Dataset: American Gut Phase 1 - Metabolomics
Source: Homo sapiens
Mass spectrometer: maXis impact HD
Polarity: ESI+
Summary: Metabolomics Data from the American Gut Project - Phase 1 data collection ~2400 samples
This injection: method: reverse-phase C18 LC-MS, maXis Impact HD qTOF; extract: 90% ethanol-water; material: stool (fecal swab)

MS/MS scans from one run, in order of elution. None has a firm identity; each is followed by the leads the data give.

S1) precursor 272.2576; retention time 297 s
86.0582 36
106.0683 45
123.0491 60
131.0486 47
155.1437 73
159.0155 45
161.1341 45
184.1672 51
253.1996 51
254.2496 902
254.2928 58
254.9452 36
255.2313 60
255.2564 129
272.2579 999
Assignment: Likely formula C16H33NO2 ([M+H]+, ion C16H34NO2+).

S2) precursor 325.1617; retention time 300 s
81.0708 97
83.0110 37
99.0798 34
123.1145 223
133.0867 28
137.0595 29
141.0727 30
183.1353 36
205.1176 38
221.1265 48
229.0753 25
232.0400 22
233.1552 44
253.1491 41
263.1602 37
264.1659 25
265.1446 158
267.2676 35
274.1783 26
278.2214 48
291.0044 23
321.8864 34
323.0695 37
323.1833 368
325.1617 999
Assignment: Best ion formula, uncertain: C15H26NaO6+. This scan alone may not settle the call.

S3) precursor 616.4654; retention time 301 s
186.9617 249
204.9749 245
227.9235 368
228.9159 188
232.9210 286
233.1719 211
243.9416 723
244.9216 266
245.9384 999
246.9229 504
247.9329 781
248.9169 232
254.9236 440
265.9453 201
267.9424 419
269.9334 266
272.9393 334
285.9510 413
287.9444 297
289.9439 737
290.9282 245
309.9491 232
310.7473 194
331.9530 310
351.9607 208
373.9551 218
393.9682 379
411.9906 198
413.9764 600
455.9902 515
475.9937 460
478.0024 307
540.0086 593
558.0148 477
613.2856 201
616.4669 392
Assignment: Best ion formula, uncertain: C30H66NO11+. This scan alone may not settle the call. Much of the strong signal is not assigned to this ion.

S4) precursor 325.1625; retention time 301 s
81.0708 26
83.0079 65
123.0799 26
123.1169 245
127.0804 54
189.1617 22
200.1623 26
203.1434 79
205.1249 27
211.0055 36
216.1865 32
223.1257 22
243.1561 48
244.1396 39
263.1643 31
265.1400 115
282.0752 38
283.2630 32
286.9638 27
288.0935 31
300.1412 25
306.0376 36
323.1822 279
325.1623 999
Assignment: Best ion formula, uncertain: C15H26NaO6+. This scan alone may not settle the call.

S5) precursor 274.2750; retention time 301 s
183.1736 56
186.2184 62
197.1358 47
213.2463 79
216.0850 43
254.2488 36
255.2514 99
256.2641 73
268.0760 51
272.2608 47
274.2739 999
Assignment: Best ion formula, uncertain: C16H36NO2+. This scan alone may not settle the call.

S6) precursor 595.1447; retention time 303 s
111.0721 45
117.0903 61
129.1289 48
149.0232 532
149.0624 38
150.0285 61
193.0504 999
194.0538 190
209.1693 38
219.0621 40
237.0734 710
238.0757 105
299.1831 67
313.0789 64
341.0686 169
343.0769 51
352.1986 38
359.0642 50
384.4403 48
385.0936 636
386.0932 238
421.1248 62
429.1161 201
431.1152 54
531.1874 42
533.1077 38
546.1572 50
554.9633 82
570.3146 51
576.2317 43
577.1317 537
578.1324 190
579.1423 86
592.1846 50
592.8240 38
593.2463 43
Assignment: Ion formula C30H27O13+; adduct and structure open. This scan alone may not settle the call.

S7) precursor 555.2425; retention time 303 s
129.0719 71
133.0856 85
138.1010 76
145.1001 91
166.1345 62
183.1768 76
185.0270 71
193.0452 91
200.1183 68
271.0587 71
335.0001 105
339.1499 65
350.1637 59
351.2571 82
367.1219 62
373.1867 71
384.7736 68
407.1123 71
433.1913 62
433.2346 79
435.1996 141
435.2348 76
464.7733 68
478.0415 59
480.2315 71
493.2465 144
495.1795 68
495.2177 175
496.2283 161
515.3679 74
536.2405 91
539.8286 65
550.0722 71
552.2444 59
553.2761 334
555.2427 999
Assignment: Best ion formula, uncertain: C25H40NaO12+. This scan alone may not settle the call.

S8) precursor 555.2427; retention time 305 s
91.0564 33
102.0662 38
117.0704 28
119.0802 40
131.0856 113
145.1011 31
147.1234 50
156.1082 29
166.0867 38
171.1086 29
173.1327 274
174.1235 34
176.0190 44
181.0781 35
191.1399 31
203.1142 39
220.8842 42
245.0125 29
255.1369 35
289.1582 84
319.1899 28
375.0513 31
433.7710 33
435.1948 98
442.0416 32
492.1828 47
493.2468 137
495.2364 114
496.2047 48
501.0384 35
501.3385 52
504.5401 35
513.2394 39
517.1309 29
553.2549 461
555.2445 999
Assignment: Small ions: 173.1327 C13H17+, 166.0867 C9H12NO2+, 147.1234 C5H15N4O+, 145.1011 C11H13+, 131.0856 C10H11+, 117.0704 C9H9+.

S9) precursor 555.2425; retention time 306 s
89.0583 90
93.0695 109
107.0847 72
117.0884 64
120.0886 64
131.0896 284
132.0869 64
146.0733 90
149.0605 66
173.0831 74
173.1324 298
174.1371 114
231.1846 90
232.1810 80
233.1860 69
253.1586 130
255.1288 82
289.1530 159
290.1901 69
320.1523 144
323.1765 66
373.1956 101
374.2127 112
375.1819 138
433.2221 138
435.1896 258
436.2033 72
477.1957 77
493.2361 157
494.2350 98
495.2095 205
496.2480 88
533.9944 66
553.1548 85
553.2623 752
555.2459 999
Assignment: Precursor loses C6H6 to 477.1957. Small ions: 173.1324 C13H17+, 107.0847 C8H11+, 93.0695 C7H9+.

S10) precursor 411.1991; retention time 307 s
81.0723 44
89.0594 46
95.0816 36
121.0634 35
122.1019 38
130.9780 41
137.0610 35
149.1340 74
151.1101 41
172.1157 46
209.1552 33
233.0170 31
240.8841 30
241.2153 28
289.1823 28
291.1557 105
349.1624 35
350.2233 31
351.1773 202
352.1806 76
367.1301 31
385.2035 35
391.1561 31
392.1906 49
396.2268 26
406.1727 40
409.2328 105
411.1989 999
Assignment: Ion formula C19H32NaO8+; adduct and structure open.

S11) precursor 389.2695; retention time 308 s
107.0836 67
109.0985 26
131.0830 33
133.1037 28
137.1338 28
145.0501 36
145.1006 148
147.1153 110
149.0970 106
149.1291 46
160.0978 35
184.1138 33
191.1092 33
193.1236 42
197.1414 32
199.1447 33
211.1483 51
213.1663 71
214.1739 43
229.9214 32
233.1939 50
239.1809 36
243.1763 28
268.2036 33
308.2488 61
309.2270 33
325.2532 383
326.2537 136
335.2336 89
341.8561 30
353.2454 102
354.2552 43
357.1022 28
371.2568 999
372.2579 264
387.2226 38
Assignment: Ion formula C24H37O4+; adduct and structure open. This scan alone may not settle the call. Confidence 0.95.
Possible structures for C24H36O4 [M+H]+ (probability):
  3,12-Diketocholanic acid, CC(CCC(=O)O)C1CCC2C3CCC4CC(=O)CCC4(C)C3CC(=O)C12C: 0.09
  7,12-Dioxo-5beta-cholan-24-oic acid, CC(CCC(=O)O)C1CCC2C3C(=O)CC4CCCCC4(C)C3CC(=O)C12C: 0.03
  not listed: 0.88
Assigned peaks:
  m/z 145.1006 C11H13+
  m/z 211.1483 C16H19+
  m/z 325.2532 C23H33O+
  m/z 353.2454 C24H33O2+
  m/z 371.2568 C24H35O3+

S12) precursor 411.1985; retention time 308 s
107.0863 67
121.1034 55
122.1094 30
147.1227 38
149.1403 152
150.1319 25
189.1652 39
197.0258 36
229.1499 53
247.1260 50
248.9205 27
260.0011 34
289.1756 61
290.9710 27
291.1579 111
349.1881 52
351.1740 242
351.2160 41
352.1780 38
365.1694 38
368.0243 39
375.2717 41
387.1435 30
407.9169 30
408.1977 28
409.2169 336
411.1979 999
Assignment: Best ion formula, uncertain: C19H32NaO8+. This scan alone may not settle the call.

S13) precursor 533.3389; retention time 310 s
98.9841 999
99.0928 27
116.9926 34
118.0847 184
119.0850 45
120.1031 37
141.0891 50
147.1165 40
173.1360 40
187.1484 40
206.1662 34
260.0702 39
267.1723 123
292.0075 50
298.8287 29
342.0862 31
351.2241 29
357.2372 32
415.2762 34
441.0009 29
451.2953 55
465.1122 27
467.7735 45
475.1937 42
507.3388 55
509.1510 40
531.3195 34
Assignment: Best ion formula, uncertain: C24H55O8P2+. This scan alone may not settle the call. Confidence 0.82.
Assigned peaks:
  m/z 98.9841 H4O4P+
  m/z 119.0850 C9H11+
  m/z 147.1165 C11H15+
  m/z 187.1484 C14H19+

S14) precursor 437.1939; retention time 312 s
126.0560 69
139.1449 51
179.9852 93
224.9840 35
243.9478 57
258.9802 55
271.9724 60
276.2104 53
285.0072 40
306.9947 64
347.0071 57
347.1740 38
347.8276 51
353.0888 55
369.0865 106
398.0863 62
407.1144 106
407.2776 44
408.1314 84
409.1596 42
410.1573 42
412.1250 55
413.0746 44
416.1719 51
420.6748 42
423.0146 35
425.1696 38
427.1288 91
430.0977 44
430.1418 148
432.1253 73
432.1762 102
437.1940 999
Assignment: Best ion formula, uncertain: C24H30NaO6+. This scan alone may not settle the call.

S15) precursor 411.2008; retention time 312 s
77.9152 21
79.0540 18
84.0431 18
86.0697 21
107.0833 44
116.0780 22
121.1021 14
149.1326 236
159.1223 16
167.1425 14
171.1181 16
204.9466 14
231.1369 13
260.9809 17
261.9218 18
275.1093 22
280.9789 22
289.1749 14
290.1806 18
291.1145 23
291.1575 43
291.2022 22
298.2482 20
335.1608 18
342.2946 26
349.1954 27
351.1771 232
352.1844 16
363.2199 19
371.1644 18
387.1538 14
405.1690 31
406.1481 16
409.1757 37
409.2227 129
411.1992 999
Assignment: Best ion formula, uncertain: C19H32NaO8+. This scan alone may not settle the call. Confidence 0.89.
Assigned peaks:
  m/z 79.0540 C6H7+
  m/z 149.1326 C11H17+
  m/z 167.1425 C11H19O+
  m/z 275.1093 C10H20NaO7+
  m/z 351.1771 C17H28NaO6+
  m/z 411.1992 C19H32NaO8+ (precursor)
